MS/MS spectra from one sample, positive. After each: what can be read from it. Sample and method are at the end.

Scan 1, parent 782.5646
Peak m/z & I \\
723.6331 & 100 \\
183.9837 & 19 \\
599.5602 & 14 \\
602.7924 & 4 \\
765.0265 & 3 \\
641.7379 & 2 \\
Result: Best ion formula, uncertain: C42H82NNaO8P+. This scan alone may not settle the call. Some main peaks are unassigned, so the spectrum may be mixed. Retention 76.8 min.

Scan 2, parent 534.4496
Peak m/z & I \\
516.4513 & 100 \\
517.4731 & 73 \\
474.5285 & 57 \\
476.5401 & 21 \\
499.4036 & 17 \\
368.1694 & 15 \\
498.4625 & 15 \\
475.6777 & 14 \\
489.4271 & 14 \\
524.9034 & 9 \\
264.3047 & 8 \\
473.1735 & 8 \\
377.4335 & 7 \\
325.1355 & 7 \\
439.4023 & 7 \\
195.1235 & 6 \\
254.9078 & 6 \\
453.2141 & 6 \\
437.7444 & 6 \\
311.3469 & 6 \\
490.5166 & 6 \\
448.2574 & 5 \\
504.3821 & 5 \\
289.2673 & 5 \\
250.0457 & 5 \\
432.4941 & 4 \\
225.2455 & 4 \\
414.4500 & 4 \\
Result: Best ion formula, uncertain: C33H60NO4+. Some main peaks are unassigned, so the spectrum may be mixed. Retention 76.6 min.

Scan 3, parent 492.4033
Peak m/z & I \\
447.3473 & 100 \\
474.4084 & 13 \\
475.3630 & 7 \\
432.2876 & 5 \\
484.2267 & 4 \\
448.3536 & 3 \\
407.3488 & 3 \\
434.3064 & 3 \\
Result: Mass differences fit C2H7N to 447.3473. Formula candidates: C30H54NO4+ 0.73. If right, neutral C30H53NO4, [M+H]+. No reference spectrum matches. Retention 76.3 min.

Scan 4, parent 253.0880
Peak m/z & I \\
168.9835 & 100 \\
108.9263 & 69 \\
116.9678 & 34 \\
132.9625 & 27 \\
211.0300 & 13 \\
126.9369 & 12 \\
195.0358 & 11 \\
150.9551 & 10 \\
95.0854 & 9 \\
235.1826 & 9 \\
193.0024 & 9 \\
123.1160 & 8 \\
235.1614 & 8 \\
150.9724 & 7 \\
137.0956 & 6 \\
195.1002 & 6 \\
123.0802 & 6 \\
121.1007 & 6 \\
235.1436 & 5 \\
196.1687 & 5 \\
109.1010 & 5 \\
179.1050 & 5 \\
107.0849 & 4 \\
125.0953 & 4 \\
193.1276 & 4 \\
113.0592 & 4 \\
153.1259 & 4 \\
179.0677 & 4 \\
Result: Low-mass fragments fit 137.0956 C9H13O+, 123.1160 C9H15+, 123.0802 C8H11O+, 121.1007 C9H13+, 95.0854 C7H11+. No confident formula. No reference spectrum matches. Retention 77.3 min.

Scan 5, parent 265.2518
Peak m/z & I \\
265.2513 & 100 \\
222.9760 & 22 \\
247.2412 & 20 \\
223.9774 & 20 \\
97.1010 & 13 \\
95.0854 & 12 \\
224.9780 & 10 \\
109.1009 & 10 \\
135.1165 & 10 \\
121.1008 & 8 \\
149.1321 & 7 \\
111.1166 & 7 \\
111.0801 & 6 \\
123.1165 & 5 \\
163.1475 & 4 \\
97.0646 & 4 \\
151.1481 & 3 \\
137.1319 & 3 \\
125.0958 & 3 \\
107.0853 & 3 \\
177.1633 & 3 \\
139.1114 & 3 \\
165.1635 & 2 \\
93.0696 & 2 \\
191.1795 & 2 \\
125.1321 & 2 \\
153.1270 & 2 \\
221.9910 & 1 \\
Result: Composition C18H33O+; not identified further. Likely class: Fatty Acyls. Retention 76.9 min.
Peaks: m/z 265.2513 precursor | m/z 247.2412 C18H31+ (loss of H2O) | m/z 191.1795 C14H23+ (loss of C4H10O) | m/z 177.1633 C13H21+ (loss of C5H12O) | m/z 165.1635 C12H21+ | m/z 163.1475 C12H19+ | m/z 153.1270 C10H17O+ | m/z 151.1481 C11H19+ | m/z 149.1321 C11H17+ | m/z 139.1114 C9H15O+ | m/z 137.1319 C10H17+ | m/z 135.1165 C10H15+ | m/z 125.1321 C9H17+ | m/z 125.0958 C8H13O+ | m/z 123.1165 C9H15+ | m/z 121.1008 C9H13+ | m/z 111.1166 C8H15+ | m/z 111.0801 C7H11O+ | m/z 109.1009 C8H13+ | m/z 107.0853 C8H11+ | m/z 97.1010 C7H13+ | m/z 97.0646 C6H9O+ | m/z 95.0854 C7H11+ | m/z 93.0696 C7H9+

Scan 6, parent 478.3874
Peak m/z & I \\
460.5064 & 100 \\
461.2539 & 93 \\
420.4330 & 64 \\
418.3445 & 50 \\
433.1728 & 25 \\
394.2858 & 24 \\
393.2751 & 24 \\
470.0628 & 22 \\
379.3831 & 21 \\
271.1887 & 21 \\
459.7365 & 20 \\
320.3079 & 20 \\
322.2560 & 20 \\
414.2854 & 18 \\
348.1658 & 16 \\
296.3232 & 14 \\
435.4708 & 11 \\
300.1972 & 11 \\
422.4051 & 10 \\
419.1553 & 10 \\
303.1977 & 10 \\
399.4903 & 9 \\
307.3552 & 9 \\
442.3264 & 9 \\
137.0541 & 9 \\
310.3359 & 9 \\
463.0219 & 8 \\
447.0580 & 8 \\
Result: Best ion formula, uncertain: C29H52NO4+. Retention 77.0 min.

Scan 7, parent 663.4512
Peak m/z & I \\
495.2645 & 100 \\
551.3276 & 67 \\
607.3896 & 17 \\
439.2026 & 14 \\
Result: Likely Tris(2,4-di-tert-butylphenyl)phosphate, CC(C)(C)c1ccc(OP(=O)(Oc2ccc(C(C)(C)C)cc2C(C)(C)C)Oc2ccc(C(C)(C)C)cc2C(C)(C)C)c(C(C)(C)C)c1 (C42H63O4P, [M+H]+). Retention 77.4 min.
Peaks: m/z 607.3896 C38H56O4P+ (loss of C4H8) | m/z 551.3276 C34H48O4P+ | m/z 495.2645 C30H40O4P+ | m/z 439.2026 C26H32O4P+
Candidates for C42H63O4P [M+H]+, with the chance of each: 0.80 Tris(2,4-di-tert-butylphenyl)phosphate, CC(C)(C)c1ccc(OP(=O)(Oc2ccc(C(C)(C)C)cc2C(C)(C)C)Oc2ccc(C(C)(C)C)cc2C(C)(C)C)c(C(C)(C)C)c1 | 0.04 tris(3,5-ditert-butylphenyl) phosphate, CC(C)(C)c1cc(OP(=O)(Oc2cc(C(C)(C)C)cc(C(C)(C)C)c2)Oc2cc(C(C)(C)C)cc(C(C)(C)C)c2)cc(C(C)(C)C)c1 | 0.16 other

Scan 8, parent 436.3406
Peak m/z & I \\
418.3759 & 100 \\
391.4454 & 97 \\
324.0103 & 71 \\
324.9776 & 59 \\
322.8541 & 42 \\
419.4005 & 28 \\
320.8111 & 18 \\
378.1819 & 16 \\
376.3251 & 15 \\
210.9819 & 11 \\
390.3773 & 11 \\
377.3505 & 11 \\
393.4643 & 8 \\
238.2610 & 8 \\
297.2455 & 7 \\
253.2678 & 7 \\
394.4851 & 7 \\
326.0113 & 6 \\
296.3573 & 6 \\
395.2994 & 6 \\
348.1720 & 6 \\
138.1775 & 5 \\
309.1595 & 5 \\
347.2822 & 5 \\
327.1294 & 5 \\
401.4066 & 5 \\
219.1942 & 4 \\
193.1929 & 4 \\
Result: Best ion formula, uncertain: C26H46NO4+. Some main peaks are unassigned, so the spectrum may be mixed. Retention 76.9 min.

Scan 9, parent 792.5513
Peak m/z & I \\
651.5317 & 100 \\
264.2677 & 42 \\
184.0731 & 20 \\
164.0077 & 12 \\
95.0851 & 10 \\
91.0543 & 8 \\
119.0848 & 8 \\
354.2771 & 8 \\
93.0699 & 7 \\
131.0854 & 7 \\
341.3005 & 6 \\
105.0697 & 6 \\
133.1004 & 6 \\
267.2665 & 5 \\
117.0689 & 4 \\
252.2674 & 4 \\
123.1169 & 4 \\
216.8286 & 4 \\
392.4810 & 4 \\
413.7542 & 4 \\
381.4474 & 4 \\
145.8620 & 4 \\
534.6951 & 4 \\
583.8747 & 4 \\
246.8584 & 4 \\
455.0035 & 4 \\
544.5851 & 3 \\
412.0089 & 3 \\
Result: Composition C45H79NO8P+; not identified further. Retention 77.1 min.

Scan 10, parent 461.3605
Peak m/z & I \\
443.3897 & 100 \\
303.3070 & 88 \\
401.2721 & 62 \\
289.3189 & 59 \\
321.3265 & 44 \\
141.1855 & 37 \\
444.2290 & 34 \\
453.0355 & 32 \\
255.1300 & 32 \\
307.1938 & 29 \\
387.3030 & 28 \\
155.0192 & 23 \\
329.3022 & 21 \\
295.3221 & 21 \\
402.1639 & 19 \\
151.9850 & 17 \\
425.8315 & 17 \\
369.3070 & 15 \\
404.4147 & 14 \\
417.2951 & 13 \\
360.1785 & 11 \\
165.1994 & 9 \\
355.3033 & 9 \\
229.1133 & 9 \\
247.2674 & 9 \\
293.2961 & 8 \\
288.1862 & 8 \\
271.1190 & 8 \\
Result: Best ion formula, uncertain: C29H49O4+. This scan alone may not settle the call. Retention 76.5 min.

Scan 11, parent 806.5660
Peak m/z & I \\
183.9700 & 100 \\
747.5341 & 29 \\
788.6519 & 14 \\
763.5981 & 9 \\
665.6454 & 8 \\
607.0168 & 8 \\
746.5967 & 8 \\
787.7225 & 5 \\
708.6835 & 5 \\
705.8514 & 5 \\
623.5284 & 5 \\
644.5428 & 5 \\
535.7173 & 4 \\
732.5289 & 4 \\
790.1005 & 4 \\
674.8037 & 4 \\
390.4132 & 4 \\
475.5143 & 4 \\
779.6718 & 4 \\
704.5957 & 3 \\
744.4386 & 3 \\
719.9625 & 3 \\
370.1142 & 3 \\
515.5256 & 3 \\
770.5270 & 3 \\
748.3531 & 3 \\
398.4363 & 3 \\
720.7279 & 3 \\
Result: Best ion formula, uncertain: C46H81NO8P+. Retention 77.2 min.

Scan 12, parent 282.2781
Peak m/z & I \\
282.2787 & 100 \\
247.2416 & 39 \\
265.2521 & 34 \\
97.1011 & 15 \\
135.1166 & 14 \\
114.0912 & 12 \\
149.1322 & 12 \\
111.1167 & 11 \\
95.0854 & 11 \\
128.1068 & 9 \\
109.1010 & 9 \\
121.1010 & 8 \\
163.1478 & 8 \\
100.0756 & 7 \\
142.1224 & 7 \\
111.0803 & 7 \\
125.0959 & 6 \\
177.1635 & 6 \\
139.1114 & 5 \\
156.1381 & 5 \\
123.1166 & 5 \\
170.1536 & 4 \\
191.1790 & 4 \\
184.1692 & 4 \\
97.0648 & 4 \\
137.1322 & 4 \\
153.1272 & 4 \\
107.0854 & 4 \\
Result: Tentatively the lipid FA 18:1 amide (C18H35NO, [M+H]+). Retention 77.2 min.
Peaks: m/z 282.2787 precursor | m/z 265.2521 C18H33O+ (loss of NH3) | m/z 247.2416 C18H31+ (loss of H2O + NH3) | m/z 184.1692 C11H22NO+ (loss of C7H14) | m/z 170.1536 C10H20NO+ | m/z 156.1381 C9H18NO+ | m/z 153.1272 C10H17O+ | m/z 149.1322 C11H17+ | m/z 142.1224 C8H16NO+ | m/z 139.1114 C9H15O+ | m/z 137.1322 C10H17+ | m/z 135.1166 C10H15+ | m/z 128.1068 C7H14NO+ | m/z 125.0959 C8H13O+ | m/z 123.1166 C9H15+ | m/z 121.1010 C9H13+ | m/z 114.0912 C6H12NO+ | m/z 111.1167 C8H15+ | m/z 111.0803 C7H11O+ | m/z 109.1010 C8H13+ | m/z 107.0854 C8H11+ | m/z 100.0756 C5H10NO+ | m/z 97.1011 C7H13+ | m/z 97.0648 C6H9O+ | m/z 95.0854 C7H11+

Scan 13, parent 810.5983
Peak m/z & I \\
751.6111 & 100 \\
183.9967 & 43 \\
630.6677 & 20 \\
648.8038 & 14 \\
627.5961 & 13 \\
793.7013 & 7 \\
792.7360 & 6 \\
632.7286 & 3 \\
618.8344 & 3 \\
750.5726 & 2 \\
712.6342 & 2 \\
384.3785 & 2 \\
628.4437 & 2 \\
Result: Best ion formula, uncertain: C46H85NO8P+. This scan alone may not settle the call. Retention 77.2 min.

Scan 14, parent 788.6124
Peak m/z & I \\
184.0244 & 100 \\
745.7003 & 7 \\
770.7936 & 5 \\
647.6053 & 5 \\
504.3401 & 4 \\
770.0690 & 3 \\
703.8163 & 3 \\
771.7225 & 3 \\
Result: Best ion formula, uncertain: C44H87NO8P+. Retention 76.7 min.
Peaks: m/z 184.0244 C7H6NO5+

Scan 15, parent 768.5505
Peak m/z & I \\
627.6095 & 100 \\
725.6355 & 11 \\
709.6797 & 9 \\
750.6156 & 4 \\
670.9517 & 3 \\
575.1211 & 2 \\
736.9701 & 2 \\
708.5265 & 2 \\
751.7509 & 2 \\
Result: Best ion formula, uncertain: C43H79NO8P+. Some main peaks are unassigned, so the spectrum may be mixed. Retention 76.4 min.

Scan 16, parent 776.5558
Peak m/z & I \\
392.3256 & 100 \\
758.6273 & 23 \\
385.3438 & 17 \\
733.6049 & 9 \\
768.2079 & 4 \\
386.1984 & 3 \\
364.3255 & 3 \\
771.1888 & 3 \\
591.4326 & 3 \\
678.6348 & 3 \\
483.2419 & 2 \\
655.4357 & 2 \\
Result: Composition C45H79NO7P+; not identified further. This scan alone may not settle the call. Retention 76.4 min.

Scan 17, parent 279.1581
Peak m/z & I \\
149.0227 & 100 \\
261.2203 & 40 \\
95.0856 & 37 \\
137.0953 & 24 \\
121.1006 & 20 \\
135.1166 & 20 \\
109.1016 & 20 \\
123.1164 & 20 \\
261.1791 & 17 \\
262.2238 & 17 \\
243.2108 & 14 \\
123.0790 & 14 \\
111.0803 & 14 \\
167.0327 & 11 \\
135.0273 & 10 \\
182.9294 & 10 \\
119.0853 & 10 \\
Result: [M+H]+ of C16H22O4; a weak lead is Dibutyl phthalate, CCCCOC(=O)c1ccccc1C(=O)OCCCC or something close to it. Likely class: Benzene and substituted derivatives. Retention 77.3 min.
Peaks: m/z 167.0327 C8H7O4+ | m/z 149.0227 C8H5O3+ | m/z 137.0953 C9H13O+ | m/z 135.1166 C10H15+ | m/z 123.1164 C9H15+ | m/z 121.1006 C9H13+ | m/z 119.0853 C9H11+ | m/z 111.0803 C7H11O+ | m/z 109.1016 C8H13+ | m/z 95.0856 C7H11+
Candidates for C16H22O4 [M+H]+, with the chance of each: 0.10 Dibutyl phthalate, CCCCOC(=O)c1ccccc1C(=O)OCCCC | 0.06 Diisobutyl phthalate, CC(C)COC(=O)c1ccccc1C(=O)OCC(C)C | 0.04 Octyl hydrogen phthalate, CCCCCCCCOC(=O)c1ccccc1C(=O)O | 0.80 other

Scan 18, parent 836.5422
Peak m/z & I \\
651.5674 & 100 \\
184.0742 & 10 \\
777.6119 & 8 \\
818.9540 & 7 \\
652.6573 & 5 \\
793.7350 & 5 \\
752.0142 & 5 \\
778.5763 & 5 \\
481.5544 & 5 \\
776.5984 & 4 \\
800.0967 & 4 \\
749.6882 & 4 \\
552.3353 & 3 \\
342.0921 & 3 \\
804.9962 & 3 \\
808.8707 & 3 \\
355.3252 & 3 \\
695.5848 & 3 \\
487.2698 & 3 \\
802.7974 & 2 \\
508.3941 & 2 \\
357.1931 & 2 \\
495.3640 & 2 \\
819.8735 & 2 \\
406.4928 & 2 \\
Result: Best ion formula, uncertain: C46H79NO10P+. Likely class: Glycerophospholipids. This scan alone may not settle the call. Retention 76.3 min.
Peaks: m/z 651.5674 C44H75O3+

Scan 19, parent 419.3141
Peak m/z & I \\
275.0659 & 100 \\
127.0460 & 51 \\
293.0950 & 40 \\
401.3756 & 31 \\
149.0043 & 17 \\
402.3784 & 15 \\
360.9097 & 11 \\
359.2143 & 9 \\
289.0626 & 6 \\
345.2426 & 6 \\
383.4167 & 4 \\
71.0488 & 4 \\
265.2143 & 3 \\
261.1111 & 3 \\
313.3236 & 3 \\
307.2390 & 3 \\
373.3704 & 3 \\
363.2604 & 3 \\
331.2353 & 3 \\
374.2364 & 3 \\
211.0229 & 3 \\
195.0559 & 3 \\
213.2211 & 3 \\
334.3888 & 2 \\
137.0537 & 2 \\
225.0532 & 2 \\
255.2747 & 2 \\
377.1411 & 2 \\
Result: Best ion formula, uncertain: C26H43O4+. Some main peaks are unassigned, so the spectrum may be mixed. Retention 76.3 min.

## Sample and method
Species: Mus musculus
MS platform: LTQ Orbitrap Velos
Sample metadata: strain: C57BL/6J; method: LC-MS/MS lipidomics, positive mode, C18 150 mm; time: 2 days; material: brain cortex; treatment: mock (PBS); extract: MPLEx chloroform/methanol, lipid phase
Project: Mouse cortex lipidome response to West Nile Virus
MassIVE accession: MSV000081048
